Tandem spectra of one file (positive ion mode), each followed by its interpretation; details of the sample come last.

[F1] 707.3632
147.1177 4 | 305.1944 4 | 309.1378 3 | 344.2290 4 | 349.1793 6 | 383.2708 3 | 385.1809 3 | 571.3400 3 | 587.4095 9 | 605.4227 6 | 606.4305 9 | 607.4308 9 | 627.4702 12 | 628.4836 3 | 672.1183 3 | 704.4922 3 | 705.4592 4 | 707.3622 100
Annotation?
Formula: undetermined. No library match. tR 5.6 min.

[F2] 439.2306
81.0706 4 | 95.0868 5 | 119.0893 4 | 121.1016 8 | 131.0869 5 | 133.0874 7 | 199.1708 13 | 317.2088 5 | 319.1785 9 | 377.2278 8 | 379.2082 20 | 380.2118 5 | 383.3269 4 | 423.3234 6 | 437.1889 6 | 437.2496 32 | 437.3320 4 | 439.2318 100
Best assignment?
Ion formula probably C21H36NaO8+. tR 5.7 min.

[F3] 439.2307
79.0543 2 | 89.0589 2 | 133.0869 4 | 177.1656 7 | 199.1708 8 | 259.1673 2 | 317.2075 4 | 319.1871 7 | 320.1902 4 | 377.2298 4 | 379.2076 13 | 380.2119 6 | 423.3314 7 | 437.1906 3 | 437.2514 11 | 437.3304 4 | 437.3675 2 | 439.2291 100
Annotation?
Ion formula probably C21H36NaO8+. tR 5.7 min.

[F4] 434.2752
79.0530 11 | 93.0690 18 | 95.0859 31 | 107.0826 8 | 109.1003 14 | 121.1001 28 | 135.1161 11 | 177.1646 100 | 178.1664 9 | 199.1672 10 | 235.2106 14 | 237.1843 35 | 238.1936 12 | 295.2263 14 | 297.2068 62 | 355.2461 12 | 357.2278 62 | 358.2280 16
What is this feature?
C21H40NO8+; most likely C21H36O8 as [M+NH4]+. No structure assigned. Confidence 0.97. tR 5.7 min.
Structure candidates for C21H36O8 [M+NH4]+, most likely first: [7-acetyloxy-4,4-bis(3-acetyloxypropyl)heptyl] acetate, CC(=O)OCCCC(CCCOC(C)=O)(CCCOC(C)=O)CCCOC(C)=O, p=0.07; [(2S,3S,4R)-2,3,4-triacetyloxytridecyl] acetate, CCCCCCCCCC(OC(C)=O)C(OC(C)=O)C(COC(C)=O)OC(C)=O, p=0.05; other, p=0.88
Peak formulas, by exact mass: 357.2278 = C19H33O6+; 355.2461 = C20H35O5+; 297.2068 = C17H29O4+; 295.2263 = C18H31O3+; 237.1843 = C15H25O2+; 135.1161 = C10H15+; 121.1001 = C9H13+; 109.1003 = C8H13+; 95.0859 = C7H11+; 93.0690 = C7H9+; 79.0530 = C6H7+

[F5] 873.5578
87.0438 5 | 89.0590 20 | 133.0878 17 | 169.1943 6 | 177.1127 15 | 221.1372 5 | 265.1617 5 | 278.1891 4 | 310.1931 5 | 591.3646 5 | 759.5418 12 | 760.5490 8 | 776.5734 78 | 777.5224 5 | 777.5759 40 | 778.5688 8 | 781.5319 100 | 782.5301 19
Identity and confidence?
Fragments with one fitting formula: 169.1943 C12H25+, 89.0590 C4H9O2+, 87.0438 C4H7O2+. Formula: undetermined. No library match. tR 5.7 min.

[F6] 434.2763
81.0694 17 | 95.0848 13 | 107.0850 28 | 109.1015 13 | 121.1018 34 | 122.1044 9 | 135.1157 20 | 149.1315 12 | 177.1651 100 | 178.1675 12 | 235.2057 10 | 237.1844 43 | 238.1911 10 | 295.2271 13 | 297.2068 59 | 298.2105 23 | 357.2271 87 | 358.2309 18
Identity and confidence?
C21H40NO8+; most likely C21H36O8 as [M+NH4]+. No structure assigned. Class: Carboxylic acids and derivatives. Confidence 0.98. tR 5.7 min.
Structure candidates for C21H36O8 [M+NH4]+, most likely first: [7-acetyloxy-4,4-bis(3-acetyloxypropyl)heptyl] acetate, CC(=O)OCCCC(CCCOC(C)=O)(CCCOC(C)=O)CCCOC(C)=O, p=0.08; [(2S,3S,4R)-2,3,4-triacetyloxytridecyl] acetate, CCCCCCCCCC(OC(C)=O)C(OC(C)=O)C(COC(C)=O)OC(C)=O, p=0.05; other, p=0.87
Peak formulas, by exact mass: 357.2271 = C19H33O6+; 297.2068 = C17H29O4+; 295.2271 = C18H31O3+; 237.1844 = C15H25O2+; 235.2057 = C16H27O+; 149.1315 = C11H17+; 135.1157 = C10H15+; 121.1018 = C9H13+; 109.1015 = C8H13+; 107.0850 = C8H11+; 95.0848 = C7H11+; 81.0694 = C6H9+

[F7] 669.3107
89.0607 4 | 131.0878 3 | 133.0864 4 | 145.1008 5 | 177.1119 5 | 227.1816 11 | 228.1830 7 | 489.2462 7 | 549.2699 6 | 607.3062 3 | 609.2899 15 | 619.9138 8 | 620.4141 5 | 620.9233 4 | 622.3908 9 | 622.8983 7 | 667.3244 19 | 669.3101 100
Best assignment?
Ion formula probably C31H50NaO14+. This scan alone may not settle the call. tR 5.7 min.

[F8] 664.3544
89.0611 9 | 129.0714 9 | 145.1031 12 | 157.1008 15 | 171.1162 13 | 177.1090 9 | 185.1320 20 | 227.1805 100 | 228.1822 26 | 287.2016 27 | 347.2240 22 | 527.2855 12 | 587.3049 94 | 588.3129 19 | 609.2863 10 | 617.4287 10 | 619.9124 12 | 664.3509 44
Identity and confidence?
Ion formula probably C31H54NO14+. Another ion of the same compound would help confirm this. Confidence 0.79. tR 5.7 min.
Peak formulas, by exact mass: 664.3509 = C31H54NO14+ precursor; 588.3129 = C29H48O12+•; 587.3049 = C29H47O12+; 527.2855 = C27H43O10+; 347.2240 = C24H29NO+•; 287.2016 = C19H27O2+; 185.1320 = C14H17+; 171.1162 = C13H15+; 157.1008 = C12H13+

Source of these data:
Species: Homo sapiens
Instrument: maXis
Study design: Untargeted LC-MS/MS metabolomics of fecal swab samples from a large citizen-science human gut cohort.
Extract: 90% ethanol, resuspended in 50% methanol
Clinical group: unhealthy (not otherwise specified)
Material: feces
Project: AmericanGut3K dataset
MassIVE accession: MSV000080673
